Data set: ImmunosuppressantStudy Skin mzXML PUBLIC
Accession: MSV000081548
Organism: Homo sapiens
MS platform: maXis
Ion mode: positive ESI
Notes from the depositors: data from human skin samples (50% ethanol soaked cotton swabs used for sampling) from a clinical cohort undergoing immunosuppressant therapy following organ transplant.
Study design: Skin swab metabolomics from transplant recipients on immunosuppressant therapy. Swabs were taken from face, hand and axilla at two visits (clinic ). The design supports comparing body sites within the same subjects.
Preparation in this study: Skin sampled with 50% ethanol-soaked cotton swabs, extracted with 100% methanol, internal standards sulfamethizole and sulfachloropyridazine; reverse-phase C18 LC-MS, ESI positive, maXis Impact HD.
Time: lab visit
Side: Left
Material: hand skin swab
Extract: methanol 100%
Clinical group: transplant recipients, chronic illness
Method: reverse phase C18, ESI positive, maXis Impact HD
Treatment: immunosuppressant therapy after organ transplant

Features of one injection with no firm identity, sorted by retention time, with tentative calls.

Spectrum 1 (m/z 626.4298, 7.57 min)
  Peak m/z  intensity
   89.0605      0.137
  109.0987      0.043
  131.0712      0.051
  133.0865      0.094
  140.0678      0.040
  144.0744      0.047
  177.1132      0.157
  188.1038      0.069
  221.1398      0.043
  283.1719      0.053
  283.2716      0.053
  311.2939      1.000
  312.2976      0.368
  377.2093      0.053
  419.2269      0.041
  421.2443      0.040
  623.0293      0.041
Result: Fragments with one fitting formula: 133.0865 C6H13O3+, 131.0712 C6H11O3+, 89.0605 C4H9O2+.

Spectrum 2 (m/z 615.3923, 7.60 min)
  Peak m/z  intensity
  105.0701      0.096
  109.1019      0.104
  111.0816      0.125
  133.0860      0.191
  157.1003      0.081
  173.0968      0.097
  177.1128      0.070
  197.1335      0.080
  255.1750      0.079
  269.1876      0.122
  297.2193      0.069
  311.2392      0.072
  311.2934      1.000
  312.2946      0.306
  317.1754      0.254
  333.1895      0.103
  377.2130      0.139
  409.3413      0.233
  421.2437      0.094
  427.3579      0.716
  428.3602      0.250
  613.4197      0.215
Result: Fragments with one fitting formula: 109.1019 C8H13+, 105.0701 C8H9+.

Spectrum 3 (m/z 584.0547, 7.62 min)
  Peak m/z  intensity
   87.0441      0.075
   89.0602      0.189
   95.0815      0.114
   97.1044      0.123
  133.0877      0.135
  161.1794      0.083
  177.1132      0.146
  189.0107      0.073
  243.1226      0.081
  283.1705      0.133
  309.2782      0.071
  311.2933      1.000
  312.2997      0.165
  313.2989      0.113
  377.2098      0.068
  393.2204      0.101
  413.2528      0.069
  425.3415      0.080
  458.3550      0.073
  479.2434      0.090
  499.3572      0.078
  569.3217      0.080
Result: Fragments with one fitting formula: 89.0602 C4H9O2+, 87.0441 C4H7O2+.

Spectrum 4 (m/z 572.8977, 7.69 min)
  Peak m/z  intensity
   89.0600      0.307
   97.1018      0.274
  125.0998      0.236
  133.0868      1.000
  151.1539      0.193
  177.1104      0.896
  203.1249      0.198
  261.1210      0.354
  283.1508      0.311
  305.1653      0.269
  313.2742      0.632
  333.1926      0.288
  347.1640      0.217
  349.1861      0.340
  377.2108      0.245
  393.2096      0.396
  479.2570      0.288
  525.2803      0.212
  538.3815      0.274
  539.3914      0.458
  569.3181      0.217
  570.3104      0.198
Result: Fragments with one fitting formula: 133.0868 C6H13O3+, 97.1018 C7H13+, 89.0600 C4H9O2+.

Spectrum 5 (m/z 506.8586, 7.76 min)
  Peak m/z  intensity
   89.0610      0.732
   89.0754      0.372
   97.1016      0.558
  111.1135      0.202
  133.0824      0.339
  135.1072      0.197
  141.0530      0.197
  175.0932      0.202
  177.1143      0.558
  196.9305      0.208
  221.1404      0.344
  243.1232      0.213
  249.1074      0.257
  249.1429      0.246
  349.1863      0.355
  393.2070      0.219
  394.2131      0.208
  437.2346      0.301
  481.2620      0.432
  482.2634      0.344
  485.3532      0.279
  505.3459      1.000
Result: Fragments with one fitting formula: 97.1016 C7H13+.

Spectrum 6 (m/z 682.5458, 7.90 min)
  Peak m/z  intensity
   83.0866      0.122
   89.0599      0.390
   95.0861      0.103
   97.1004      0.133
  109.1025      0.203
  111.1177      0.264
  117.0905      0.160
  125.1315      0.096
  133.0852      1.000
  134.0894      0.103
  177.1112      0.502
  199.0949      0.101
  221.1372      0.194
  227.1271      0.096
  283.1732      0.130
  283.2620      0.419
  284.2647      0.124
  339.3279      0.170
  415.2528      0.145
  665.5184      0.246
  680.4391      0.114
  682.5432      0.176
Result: Tentative composition C36H76NO10+. Estimated probability 0.55.
Annotated peaks: 682.5432: precursor; 665.5184: C36H73O10+ (NH3 lost); 415.2528: C18H39O10+; 339.3279: C22H43O2+; 227.1271: C12H19O4+; 125.1315: C9H17+; 117.0905: C6H13O2+; 111.1177: C8H15+; 97.1004: C7H13+; 95.0861: C7H11+; 83.0866: C6H11+

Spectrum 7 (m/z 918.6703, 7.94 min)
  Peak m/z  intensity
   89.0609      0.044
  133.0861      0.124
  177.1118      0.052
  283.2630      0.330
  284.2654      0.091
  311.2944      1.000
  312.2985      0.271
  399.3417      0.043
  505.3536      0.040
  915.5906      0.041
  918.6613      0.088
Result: Tentatively CCCCCCCCCCCCCCCCCC(=O)OCCOCCOCCOCCOCCOCCOCCOCCOCCOCCOCCOCCOCCOCCO or a related isomer (C46H92O16, [M+NH4]+). Estimated probability 0.58.
Candidates for C46H92O16 [M+NH4]+, with the chance of each: CCCCCCCCCCCCCCCCCC(=O)OCCOCCOCCOCCOCCOCCOCCOCCOCCOCCOCCOCCOCCOCCO (0.58); not listed (0.42)
Annotated peaks: 177.1118: C8H17O4+; 133.0861: C6H13O3+

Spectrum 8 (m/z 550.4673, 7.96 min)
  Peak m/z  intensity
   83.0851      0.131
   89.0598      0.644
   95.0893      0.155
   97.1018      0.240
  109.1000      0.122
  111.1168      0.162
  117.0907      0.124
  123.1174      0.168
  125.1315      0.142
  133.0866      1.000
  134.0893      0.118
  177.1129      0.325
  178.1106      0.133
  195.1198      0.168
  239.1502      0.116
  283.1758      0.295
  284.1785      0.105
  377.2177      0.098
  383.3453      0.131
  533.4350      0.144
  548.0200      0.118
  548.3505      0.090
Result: Tentatively CCCCCCCCC=CCCCCCCCCOCCOCCOCCOCCOCCOCCO or a related isomer (C30H60O7, [M+NH4]+). Likely class: Organooxygen compounds. Estimated probability 0.53.
Candidates for C30H60O7 [M+NH4]+, with the chance of each: CCCCCCCCC=CCCCCCCCCOCCOCCOCCOCCOCCOCCO (0.53); not listed (0.47)
Annotated peaks: 283.1758: C12H27O7+; 239.1502: C10H23O6+; 125.1315: C9H17+; 123.1174: C9H15+; 117.0907: C6H13O2+; 111.1168: C8H15+; 97.1018: C7H13+; 83.0851: C6H11+
